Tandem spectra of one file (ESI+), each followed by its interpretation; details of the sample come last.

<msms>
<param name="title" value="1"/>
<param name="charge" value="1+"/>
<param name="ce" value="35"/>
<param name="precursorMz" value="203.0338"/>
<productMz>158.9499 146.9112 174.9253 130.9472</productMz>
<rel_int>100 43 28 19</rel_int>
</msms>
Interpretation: Ion formula C11H7O4+; adduct and structure open. A better scan would help confirm this. Some main peaks are unassigned, so the spectrum may be mixed. RT 87.0 min.

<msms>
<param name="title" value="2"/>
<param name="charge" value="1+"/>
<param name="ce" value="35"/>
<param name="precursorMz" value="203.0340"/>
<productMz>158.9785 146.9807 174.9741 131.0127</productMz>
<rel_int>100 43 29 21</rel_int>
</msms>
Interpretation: Reads as inorganic or metal-containing ion. Estimated probability 0.80. RT 86.6 min.

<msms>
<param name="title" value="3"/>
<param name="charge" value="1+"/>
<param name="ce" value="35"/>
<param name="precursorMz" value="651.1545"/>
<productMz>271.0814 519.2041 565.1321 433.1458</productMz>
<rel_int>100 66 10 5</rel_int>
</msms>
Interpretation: Ranked ion formulas (unconfirmed): C21H37N2O17P2+ 0.26; C37H26F3N2O4S+ 0.21. RT 86.8 min.

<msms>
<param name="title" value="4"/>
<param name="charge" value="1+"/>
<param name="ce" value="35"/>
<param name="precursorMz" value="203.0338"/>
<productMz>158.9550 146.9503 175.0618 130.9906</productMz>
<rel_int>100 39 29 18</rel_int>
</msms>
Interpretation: Reads as inorganic or metal-containing ion. Estimated probability 0.65. RT 87.0 min.

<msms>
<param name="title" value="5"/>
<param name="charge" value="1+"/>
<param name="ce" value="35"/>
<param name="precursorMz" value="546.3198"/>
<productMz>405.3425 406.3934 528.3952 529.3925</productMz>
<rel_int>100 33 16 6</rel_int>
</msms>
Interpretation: Best ion formula, uncertain: C27H49NO8P+. A better scan would help confirm this. RT 87.8 min.

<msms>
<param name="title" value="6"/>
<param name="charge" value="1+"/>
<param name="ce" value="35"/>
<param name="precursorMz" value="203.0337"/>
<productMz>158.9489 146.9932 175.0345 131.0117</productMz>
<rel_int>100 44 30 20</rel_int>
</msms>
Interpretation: Ion formula C11H7O4+; adduct and structure open. A better scan would help confirm this. Some main peaks are unassigned, so the spectrum may be mixed. RT 86.9 min.

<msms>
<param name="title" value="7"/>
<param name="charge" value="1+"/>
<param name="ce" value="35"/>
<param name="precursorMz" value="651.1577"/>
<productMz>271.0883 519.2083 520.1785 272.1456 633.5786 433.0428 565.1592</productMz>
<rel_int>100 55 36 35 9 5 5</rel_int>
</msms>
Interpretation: Ranked ion formulas (unconfirmed): C24H38NaO15P2+ 0.28. RT 87.5 min.

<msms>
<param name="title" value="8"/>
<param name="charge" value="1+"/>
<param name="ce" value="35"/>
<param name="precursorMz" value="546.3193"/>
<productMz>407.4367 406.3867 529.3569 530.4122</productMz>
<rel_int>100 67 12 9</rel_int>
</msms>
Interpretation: Best ion formula, uncertain: C27H49NO8P+. A better scan would help confirm this. Some main peaks are unassigned, so the spectrum may be mixed. RT 87.9 min.

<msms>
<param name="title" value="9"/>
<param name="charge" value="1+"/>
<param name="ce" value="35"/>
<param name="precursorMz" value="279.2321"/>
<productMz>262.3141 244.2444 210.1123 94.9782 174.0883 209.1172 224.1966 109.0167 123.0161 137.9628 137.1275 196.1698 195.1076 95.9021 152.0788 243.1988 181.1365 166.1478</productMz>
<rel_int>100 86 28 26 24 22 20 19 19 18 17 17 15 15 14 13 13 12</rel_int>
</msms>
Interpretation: Best ion formula, uncertain: C18H31O2+. A better scan would help confirm this. Some main peaks are unassigned, so the spectrum may be mixed. RT 87.9 min.

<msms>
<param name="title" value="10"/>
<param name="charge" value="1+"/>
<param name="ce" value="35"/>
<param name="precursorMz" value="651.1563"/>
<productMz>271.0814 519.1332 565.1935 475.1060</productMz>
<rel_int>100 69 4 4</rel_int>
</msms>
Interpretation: Ranked ion formulas (unconfirmed): C37H26F3N2O4S+ 0.29. RT 87.3 min.

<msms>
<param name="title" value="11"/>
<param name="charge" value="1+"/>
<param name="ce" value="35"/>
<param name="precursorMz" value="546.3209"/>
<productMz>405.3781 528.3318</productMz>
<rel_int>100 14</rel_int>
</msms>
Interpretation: Best ion formula, uncertain: C27H49NO8P+. A better scan would help confirm this. Some main peaks are unassigned, so the spectrum may be mixed. RT 88.1 min.

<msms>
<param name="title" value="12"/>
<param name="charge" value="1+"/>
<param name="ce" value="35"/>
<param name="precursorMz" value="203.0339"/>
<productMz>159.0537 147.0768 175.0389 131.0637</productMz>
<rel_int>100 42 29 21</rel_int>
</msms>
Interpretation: Ion formula C11H7O4+; adduct and structure open. A better scan would help confirm this. RT 87.1 min.

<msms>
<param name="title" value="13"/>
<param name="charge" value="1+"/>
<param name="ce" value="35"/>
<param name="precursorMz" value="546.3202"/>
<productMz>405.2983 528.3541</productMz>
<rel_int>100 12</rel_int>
<assignment>"C25H41O4+" ""</assignment>
</msms>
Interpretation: Best ion formula, uncertain: C27H49NO8P+. Class: Glycerophospholipids. A better scan would help confirm this. Estimated probability 0.73. RT 87.8 min.

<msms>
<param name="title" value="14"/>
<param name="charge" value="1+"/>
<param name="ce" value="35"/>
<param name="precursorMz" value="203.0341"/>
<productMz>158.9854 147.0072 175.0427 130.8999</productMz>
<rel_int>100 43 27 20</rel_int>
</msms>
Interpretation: Reads as inorganic or metal-containing ion. A better scan would help confirm this. Estimated probability 0.78. RT 87.4 min.

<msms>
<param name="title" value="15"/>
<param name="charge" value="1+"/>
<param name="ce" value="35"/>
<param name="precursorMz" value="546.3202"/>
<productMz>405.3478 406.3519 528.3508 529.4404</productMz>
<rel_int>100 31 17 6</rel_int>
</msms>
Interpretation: Best ion formula, uncertain: C27H49NO8P+. A better scan would help confirm this. RT 87.8 min.

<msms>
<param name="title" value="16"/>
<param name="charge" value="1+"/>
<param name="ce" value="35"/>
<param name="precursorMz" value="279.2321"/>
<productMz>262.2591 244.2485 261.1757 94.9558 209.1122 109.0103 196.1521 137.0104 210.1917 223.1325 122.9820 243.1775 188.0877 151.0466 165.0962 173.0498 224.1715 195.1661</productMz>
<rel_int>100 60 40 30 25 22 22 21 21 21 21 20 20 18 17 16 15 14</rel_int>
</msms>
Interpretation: Best ion formula, uncertain: C18H31O2+. A better scan would help confirm this. Some main peaks are unassigned, so the spectrum may be mixed. RT 87.9 min.

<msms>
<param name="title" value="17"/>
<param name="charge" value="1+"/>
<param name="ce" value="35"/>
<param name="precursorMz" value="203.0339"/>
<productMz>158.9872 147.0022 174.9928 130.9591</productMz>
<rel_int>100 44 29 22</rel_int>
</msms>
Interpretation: Ion formula C11H7O4+; adduct and structure open. A better scan would help confirm this. Some main peaks are unassigned, so the spectrum may be mixed. RT 87.1 min.

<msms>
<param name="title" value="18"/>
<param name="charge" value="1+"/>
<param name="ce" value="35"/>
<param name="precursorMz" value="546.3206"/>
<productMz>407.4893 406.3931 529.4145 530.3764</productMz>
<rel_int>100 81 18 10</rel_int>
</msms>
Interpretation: Best ion formula, uncertain: C27H49NO8P+. A better scan would help confirm this. Some main peaks are unassigned, so the spectrum may be mixed. RT 88.0 min.

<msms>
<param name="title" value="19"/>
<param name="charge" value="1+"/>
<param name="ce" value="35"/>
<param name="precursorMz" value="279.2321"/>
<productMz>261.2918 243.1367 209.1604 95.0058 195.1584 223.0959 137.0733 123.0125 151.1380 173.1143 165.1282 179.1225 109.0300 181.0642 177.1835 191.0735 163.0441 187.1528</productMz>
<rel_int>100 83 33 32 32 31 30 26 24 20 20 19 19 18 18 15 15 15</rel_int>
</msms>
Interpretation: Best ion formula, uncertain: C18H31O2+. A better scan would help confirm this. Some main peaks are unassigned, so the spectrum may be mixed. RT 87.9 min.

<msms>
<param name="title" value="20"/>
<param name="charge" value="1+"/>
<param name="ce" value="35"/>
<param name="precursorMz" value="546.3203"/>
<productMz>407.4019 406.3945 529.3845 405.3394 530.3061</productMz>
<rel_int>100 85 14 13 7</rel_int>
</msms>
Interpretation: Best ion formula, uncertain: C27H49NO8P+. A better scan would help confirm this. Some main peaks are unassigned, so the spectrum may be mixed. RT 88.0 min.

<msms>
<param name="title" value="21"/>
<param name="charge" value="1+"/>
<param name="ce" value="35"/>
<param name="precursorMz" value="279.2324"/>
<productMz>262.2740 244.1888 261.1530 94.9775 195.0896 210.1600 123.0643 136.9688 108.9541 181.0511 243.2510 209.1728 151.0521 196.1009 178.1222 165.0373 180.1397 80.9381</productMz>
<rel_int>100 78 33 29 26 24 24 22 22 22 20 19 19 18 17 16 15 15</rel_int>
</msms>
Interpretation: Best ion formula, uncertain: C18H31O2+. A better scan would help confirm this. Some main peaks are unassigned, so the spectrum may be mixed. RT 88.0 min.

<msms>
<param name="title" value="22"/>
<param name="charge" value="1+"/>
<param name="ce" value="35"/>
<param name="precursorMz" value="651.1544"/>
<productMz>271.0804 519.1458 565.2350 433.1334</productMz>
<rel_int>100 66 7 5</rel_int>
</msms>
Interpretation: Ranked ion formulas (unconfirmed): C27H32NaO17+ 0.47. RT 86.9 min.

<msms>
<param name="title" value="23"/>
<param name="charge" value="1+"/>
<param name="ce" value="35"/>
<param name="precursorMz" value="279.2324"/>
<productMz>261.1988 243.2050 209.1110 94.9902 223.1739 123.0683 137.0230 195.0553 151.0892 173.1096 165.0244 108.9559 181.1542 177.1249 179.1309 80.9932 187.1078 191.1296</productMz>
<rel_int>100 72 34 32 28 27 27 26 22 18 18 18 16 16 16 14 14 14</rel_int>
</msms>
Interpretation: Best ion formula, uncertain: C18H31O2+. A better scan would help confirm this. Some main peaks are unassigned, so the spectrum may be mixed. RT 88.0 min.

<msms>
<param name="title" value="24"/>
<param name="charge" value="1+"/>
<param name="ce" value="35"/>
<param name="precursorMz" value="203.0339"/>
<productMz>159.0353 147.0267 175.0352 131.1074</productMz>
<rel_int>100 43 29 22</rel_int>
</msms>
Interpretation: Reads as inorganic or metal-containing ion. A better scan would help confirm this. Estimated probability 0.78. RT 86.7 min.

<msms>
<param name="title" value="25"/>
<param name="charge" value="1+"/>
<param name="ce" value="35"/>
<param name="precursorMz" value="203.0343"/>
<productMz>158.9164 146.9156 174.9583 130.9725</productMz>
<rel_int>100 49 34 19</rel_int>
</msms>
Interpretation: Reads as inorganic or metal-containing ion. Estimated probability 0.65. RT 87.4 min.

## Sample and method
Listed for the study as a whole: Petroselinum crispum, blank sample
MS platform: LTQ-FT (Thermo Fisher Scientific)
This injection: organism: Petroselinum crispum; treatment: cultivation shelf grown, 34S labeled; cultivar: Paramount; tissue: shoot
Dataset: LC-MS analysis of parsley
